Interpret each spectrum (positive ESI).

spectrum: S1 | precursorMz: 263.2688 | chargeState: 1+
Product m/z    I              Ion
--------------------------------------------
95.0853        3
104.9922       13
109.1010       4
121.1012       3
123.0803       4
123.1169       3
132.1383       100            C7H18NO+ loss of C7H17NO
135.1168       3
137.0961       4
147.1173       3
161.1326       3
175.1115       3
203.1065       4
203.1438       2
205.1226       2
217.1224       3
217.1592       4
227.1433       3
245.1166       4
245.1537       8
245.1900       3
245.2264       10
Tentative composition C14H35N2O2+. (p = 0.74). tR 10.4 min.

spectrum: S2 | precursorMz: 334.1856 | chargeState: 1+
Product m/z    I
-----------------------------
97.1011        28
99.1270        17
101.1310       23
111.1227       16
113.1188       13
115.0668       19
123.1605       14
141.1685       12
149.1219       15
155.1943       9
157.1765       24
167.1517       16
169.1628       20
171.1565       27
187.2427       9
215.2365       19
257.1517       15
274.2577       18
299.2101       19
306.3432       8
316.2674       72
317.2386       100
By mass alone: 97.1011 C7H13+. No formula scored well. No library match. tR 10.5 min.

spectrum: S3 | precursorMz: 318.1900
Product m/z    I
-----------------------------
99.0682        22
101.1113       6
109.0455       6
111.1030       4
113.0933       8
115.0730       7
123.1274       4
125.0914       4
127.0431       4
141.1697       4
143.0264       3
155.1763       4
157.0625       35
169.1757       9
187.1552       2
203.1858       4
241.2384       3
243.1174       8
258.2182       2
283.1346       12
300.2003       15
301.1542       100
The ion is C15H28NO6+. This scan alone may not settle the call. tR 10.9 min.

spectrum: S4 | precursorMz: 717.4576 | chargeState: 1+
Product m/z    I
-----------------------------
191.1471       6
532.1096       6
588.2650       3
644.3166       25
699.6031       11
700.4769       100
Tentative composition C42H61N4O6+. This scan alone may not settle the call. Some main peaks are unassigned, so the spectrum may be mixed. tR 10.9 min.

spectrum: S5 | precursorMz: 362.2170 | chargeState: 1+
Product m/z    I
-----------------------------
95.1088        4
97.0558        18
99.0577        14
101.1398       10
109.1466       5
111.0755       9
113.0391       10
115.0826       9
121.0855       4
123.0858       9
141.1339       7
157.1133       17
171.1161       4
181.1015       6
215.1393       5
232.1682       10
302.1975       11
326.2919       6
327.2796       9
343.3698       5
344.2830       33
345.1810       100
The ion is C17H32NO7+. This scan alone may not settle the call. tR 11.0 min.

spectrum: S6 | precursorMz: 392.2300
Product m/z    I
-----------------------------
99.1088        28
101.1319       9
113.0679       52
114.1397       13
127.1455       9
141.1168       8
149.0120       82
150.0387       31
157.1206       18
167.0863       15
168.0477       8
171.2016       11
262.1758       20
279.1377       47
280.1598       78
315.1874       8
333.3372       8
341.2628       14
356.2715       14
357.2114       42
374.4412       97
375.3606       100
By mass alone: 101.1319 C7H17+. No formula scored well. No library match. tR 11.1 min.

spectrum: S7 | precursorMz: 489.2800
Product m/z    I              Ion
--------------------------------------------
95.0852        15             C7H11+
109.1011       25             C8H13+
113.0600       13             C6H9O2+
123.0416       24             C5H8NaO2+
123.0810       15             C8H11O+
123.1167       21             C9H15+
133.0856       14
137.0569       11             C6H10NaO2+
137.0965       15             C9H13O+
181.0841       23             C8H14NaO3+
195.1007       11             C11H15O3+
204.9814       22
209.0781       12             C9H14NaO4+
222.9911       15
255.1201       24             C11H20NaO5+
269.1359       16             C12H22NaO5+
283.1152       13             C12H20NaO6+
317.1062       64
329.1573       13             C14H26NaO7+ loss of C12H16
335.1165       100
357.1512       12
471.4216       42
Tentative composition C26H42NaO7+. This scan alone may not settle the call. (p = 0.69). tR 11.2 min.

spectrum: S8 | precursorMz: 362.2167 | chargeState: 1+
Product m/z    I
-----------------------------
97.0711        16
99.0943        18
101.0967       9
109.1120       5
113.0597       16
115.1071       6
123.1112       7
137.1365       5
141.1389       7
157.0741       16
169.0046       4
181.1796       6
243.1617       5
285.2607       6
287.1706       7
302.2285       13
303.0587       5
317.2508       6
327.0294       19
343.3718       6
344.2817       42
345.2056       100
The ion is C17H32NO7+. This scan alone may not settle the call. tR 11.5 min.

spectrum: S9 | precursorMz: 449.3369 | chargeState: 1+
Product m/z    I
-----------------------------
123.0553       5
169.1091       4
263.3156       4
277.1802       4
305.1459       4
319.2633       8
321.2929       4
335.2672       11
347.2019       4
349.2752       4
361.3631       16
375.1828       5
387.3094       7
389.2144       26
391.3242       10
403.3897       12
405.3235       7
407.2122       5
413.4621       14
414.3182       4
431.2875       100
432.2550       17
Tentative composition C26H45N2O4+. This scan alone may not settle the call. tR 11.5 min.

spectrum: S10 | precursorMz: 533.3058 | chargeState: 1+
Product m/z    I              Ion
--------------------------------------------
95.0854        32             C7H11+
97.0646        19             C6H9O+
99.0434        22             C5H7O2+
109.1013       25             C8H13+
113.0593       18             C6H9O2+
121.1007       22             C9H13+
123.0418       28             C5H8NaO2+
123.0806       19             C8H11O+
123.1168       30             C9H15+
133.0861       26
137.0576       23             C6H10NaO2+
181.0836       22             C8H14NaO3+
195.0996       22             C9H16NaO3+
197.0810       19             C10H13O4+
255.1208       47             C11H20NaO5+
279.2309       36             C18H31O2+
293.2480       19             C19H33O2+
435.3473       21
473.2492       20             C25H38NaO7+ loss of C3H8O
473.4366       38
497.4352       80
515.4470       100
Tentative composition C28H46NaO8+. This scan alone may not settle the call. (p = 0.72). tR 11.6 min.

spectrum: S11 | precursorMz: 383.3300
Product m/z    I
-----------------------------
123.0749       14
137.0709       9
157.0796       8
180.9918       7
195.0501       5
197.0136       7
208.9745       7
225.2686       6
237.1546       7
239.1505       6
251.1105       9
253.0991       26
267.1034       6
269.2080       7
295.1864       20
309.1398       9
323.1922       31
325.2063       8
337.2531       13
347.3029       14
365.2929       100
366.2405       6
Tentative composition C27H43O+. Another ion of the same compound would help confirm this. tR 11.8 min.

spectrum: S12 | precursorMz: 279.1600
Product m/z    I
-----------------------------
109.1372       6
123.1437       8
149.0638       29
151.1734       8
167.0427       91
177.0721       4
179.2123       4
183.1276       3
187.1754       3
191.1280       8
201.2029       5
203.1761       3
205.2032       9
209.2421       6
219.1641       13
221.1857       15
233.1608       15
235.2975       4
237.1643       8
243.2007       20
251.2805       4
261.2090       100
Tentative composition C16H23O4+. This scan alone may not settle the call. Some main peaks are unassigned, so the spectrum may be mixed. tR 11.8 min.

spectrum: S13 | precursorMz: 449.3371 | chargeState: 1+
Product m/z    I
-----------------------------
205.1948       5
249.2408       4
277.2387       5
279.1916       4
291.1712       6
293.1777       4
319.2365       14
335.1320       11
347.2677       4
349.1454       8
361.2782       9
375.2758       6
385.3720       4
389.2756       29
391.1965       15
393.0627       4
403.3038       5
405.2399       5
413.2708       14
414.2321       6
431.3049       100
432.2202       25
Tentative composition C26H45N2O4+. tR 11.9 min.

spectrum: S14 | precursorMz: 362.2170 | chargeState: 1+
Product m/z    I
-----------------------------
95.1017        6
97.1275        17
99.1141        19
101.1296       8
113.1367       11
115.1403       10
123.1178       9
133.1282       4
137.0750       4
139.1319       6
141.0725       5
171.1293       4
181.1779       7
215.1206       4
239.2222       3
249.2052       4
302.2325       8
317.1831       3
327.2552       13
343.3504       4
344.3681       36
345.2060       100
The ion is C17H32NO7+. This scan alone may not settle the call. tR 11.9 min.

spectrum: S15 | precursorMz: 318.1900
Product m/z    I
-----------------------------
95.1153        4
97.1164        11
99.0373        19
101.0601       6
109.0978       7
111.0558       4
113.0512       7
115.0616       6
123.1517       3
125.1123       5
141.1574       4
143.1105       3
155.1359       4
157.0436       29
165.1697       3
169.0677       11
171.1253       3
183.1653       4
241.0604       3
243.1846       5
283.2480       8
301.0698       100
The ion is C15H28NO6+. This scan alone may not settle the call. Some main peaks are unassigned, so the spectrum may be mixed. tR 12.0 min.

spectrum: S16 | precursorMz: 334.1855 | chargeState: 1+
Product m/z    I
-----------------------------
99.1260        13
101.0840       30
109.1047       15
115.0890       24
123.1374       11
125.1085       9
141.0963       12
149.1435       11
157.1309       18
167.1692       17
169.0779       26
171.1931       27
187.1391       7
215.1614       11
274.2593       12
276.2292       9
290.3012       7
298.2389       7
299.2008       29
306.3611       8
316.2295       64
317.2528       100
The ion is C15H28NO7+. This scan alone may not settle the call. Some main peaks are unassigned, so the spectrum may be mixed. tR 12.1 min.

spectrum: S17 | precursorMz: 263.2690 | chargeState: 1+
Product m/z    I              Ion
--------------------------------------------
104.9921       10
109.1008       3
121.1013       2
123.0803       3
132.1382       100            C7H18NO+ loss of C7H17NO
137.0960       3
203.1059       3
205.0847       2
217.1221       2
217.1590       3
245.1169       3
245.1531       5
245.2260       4
Tentative composition C14H35N2O2+. (p = 0.74). tR 12.2 min.

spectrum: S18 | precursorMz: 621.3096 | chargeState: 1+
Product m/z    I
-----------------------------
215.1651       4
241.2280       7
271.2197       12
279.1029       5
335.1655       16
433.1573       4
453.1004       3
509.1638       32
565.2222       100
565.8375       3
The ion is C33H51O7P2+. This scan alone may not settle the call. Some main peaks are unassigned, so the spectrum may be mixed. tR 12.2 min.

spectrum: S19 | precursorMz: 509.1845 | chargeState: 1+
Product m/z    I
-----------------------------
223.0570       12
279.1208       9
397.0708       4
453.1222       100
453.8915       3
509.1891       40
Mass differences fit C4H8 to 453.1222. Ranked ion formulas (unconfirmed): C26H29N4O5S+ (score 0.10, explains 93%). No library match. tR 12.3 min.

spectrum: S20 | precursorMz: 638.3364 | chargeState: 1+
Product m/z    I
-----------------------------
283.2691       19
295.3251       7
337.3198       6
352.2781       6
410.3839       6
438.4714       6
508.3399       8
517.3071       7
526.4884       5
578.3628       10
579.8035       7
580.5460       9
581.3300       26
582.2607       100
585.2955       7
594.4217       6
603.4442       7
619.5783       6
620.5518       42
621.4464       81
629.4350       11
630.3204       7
Tentative composition C33H54NO7P2+. Another ion of the same compound would help confirm this. Some main peaks are unassigned, so the spectrum may be mixed. tR 12.4 min.

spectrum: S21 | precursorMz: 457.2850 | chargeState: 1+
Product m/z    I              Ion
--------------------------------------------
289.0991       4
345.1615       56             C20H26O3P+ loss of C8H16
401.2241       100            C24H34O3P+ loss of C4H8
457.2866       41             C28H42O3P+ (precursor)
Ion C28H42O3P+, likely [M+H]+ of C28H41O3P; structure open. (p = 0.71). tR 12.5 min.
Structure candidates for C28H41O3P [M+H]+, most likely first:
- CC(C)(C)c1cc(C(C)(C)C)c2op(O)oc3c(C(C)(C)C)cc(C(C)(C)C)cc3c2c1 0.27
- none of these 0.73

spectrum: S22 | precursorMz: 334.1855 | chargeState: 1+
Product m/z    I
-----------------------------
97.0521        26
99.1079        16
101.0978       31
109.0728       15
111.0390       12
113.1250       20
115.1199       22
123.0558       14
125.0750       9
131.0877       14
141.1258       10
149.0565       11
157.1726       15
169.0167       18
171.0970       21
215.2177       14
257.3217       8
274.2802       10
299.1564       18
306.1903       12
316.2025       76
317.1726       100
The ion is C15H28NO7+. This scan alone may not settle the call. Some main peaks are unassigned, so the spectrum may be mixed. tR 12.6 min.

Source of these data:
Species: Homo sapiens
Instrument: LTQ Velos ETD
Method: LC-MS/MS lipidomics positive mode
Material: blood plasma
Clinical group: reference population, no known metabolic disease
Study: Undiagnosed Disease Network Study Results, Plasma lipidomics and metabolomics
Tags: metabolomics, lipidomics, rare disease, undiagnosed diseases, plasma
